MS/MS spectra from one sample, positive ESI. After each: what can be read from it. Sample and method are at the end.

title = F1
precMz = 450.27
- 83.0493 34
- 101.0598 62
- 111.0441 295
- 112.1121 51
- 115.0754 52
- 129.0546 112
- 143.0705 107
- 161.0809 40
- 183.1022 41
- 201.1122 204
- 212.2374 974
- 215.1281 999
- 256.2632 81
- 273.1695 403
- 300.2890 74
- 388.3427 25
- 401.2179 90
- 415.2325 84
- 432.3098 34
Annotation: Small ions: 143.0705 C7H11O3+, 129.0546 C6H9O3+, 115.0754 C6H11O2+, 112.1121 C7H14N+, 111.0441 C6H7O2+, 101.0598 C5H9O2+. No formula scored well. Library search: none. Retention 553 s.

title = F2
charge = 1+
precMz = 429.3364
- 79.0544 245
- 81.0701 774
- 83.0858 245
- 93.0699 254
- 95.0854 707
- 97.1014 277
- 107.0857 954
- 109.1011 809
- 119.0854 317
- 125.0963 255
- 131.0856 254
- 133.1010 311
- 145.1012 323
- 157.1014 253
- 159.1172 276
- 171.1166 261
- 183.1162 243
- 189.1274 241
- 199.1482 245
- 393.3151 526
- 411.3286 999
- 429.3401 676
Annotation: Small ions: 171.1166 C13H15+, 159.1172 C12H15+, 157.1014 C12H13+, 145.1012 C11H13+, 133.1010 C10H13+, 131.0856 C10H11+, 125.0963 C8H13O+, 119.0854 C9H11+, 109.1011 C8H13+, 107.0857 C8H11+, 97.1014 C7H13+, 95.0854 C7H11+, 93.0699 C7H9+, 83.0858 C6H11+, 81.0701 C6H9+, 79.0544 C6H7+. No formula scored well. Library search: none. Retention 560 s.

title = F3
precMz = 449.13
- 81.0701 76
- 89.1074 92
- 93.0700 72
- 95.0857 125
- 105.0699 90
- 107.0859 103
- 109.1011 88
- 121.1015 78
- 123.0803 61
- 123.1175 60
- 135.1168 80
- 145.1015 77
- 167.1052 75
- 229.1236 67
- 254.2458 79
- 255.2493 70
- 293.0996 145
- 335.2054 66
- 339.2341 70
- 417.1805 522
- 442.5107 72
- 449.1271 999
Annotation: Small ions: 145.1015 C11H13+, 135.1168 C10H15+, 123.1175 C9H15+, 123.0803 C8H11O+, 121.1015 C9H13+, 109.1011 C8H13+, 107.0859 C8H11+, 105.0699 C8H9+, 95.0857 C7H11+, 93.0700 C7H9+, 89.1074 C4H13N2+, 81.0701 C6H9+. No formula scored well. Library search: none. Retention 552 s.

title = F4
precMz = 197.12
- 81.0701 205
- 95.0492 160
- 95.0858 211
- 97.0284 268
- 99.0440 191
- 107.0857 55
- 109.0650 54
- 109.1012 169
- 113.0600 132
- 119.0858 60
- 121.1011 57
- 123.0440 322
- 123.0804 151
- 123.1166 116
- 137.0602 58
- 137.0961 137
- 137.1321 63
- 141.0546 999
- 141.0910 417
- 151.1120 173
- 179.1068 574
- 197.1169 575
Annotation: No formula scored well. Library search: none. Retention 596 s.

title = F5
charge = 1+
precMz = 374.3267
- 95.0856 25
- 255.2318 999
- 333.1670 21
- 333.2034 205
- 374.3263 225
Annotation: No formula scored well. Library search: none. Retention 591 s.

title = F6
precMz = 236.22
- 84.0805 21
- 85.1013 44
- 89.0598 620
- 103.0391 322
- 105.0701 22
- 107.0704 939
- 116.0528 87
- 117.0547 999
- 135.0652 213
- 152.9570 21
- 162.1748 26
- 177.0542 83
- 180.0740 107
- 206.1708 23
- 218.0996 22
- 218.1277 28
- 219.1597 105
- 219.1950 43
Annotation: No formula scored well. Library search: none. Retention 568 s.

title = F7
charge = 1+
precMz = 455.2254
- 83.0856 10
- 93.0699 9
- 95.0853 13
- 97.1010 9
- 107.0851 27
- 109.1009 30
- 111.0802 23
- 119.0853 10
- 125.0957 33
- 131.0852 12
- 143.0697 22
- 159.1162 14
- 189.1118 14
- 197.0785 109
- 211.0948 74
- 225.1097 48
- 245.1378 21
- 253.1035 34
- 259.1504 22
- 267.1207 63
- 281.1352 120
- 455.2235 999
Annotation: Small ions: 131.0852 C10H11+, 119.0853 C9H11+, 109.1009 C8H13+, 107.0851 C8H11+, 97.1010 C7H13+, 95.0853 C7H11+, 93.0699 C7H9+, 83.0856 C6H11+. No formula scored well. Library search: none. Retention 573 s.

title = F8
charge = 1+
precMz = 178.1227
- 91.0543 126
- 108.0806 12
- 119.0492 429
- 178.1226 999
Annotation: Small ions: 91.0543 C7H7+. No formula scored well. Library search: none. Retention 594 s.

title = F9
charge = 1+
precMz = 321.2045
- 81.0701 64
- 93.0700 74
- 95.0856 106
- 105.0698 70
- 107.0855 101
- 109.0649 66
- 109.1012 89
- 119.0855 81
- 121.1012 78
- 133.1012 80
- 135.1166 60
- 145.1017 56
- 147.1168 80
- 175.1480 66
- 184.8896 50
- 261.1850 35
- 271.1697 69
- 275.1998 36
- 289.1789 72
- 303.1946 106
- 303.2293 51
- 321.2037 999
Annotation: Small ions: 147.1168 C11H15+, 135.1166 C10H15+, 133.1012 C10H13+, 121.1012 C9H13+, 119.0855 C9H11+, 109.1012 C8H13+, 109.0649 C7H9O+, 107.0855 C8H11+, 105.0698 C8H9+, 95.0856 C7H11+, 93.0700 C7H9+, 81.0701 C6H9+. No formula scored well. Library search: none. Retention 594 s.

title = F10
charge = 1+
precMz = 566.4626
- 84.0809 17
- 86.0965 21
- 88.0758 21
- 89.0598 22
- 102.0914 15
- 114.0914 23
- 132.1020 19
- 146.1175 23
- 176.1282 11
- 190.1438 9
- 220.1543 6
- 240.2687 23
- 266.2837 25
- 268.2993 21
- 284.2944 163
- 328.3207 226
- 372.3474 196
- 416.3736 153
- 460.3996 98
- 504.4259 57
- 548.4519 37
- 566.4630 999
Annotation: Small ions: 146.1175 C7H16NO2+, 132.1020 C6H14NO2+, 114.0914 C6H12NO+, 102.0914 C5H12NO+, 89.0598 C4H9O2+, 88.0758 C4H10NO+, 86.0965 C5H12N+, 84.0809 C5H10N+. No formula scored well. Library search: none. Retention 582 s.

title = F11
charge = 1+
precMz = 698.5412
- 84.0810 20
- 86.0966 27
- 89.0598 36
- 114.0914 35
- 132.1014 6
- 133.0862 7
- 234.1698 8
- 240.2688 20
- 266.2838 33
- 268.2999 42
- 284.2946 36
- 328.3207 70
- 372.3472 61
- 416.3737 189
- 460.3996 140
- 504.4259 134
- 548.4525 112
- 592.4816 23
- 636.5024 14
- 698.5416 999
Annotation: Small ions: 114.0914 C6H12NO+, 89.0598 C4H9O2+, 86.0966 C5H12N+, 84.0810 C5H10N+. No formula scored well. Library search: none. Retention 581 s.

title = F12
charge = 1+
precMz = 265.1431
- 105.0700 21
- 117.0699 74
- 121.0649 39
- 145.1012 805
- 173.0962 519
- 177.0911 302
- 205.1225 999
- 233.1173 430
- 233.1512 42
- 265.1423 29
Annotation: Small ions: 145.1012 C11H13+, 117.0699 C9H9+. No formula scored well. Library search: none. Retention 583 s.

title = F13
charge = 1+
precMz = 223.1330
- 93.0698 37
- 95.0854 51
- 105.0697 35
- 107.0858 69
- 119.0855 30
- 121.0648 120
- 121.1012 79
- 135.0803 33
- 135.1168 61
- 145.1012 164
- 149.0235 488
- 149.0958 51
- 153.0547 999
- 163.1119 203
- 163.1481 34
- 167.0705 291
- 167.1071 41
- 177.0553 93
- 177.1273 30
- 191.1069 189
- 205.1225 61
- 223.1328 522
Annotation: Small ions: 163.1119 C11H15O+, 153.0547 C8H9O3+, 145.1012 C11H13+, 135.1168 C10H15+, 121.1012 C9H13+, 121.0648 C8H9O+, 107.0858 C8H11+, 95.0854 C7H11+. No formula scored well. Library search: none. Retention 570 s.

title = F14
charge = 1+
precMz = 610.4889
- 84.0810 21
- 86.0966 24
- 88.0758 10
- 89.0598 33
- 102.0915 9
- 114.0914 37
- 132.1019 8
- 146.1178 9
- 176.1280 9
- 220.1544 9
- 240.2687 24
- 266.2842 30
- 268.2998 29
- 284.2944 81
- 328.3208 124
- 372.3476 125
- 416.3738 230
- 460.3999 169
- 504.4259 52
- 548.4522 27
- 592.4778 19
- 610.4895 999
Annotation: Small ions: 114.0914 C6H12NO+, 89.0598 C4H9O2+, 86.0966 C5H12N+, 84.0810 C5H10N+. No formula scored well. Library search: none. Retention 582 s.

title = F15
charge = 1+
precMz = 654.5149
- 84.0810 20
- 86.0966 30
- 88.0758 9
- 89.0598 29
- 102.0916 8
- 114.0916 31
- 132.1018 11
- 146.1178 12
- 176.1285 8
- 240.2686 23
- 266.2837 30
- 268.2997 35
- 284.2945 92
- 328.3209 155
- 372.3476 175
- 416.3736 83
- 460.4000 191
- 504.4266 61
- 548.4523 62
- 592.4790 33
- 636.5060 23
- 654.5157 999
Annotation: Small ions: 146.1178 C7H16NO2+, 132.1018 C6H14NO2+, 114.0916 C6H12NO+, 89.0598 C4H9O2+, 86.0966 C5H12N+, 84.0810 C5H10N+. No formula scored well. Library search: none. Retention 581 s.

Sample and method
Source given for the study: environmental samples
Instrument: Q Exactive
Study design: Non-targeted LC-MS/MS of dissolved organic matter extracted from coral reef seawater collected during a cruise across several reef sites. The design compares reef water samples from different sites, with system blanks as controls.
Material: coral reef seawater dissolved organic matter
Setting: coral reef
Extract: PPL solid phase extraction
Data set: Coral Reef DOM - HRAMP
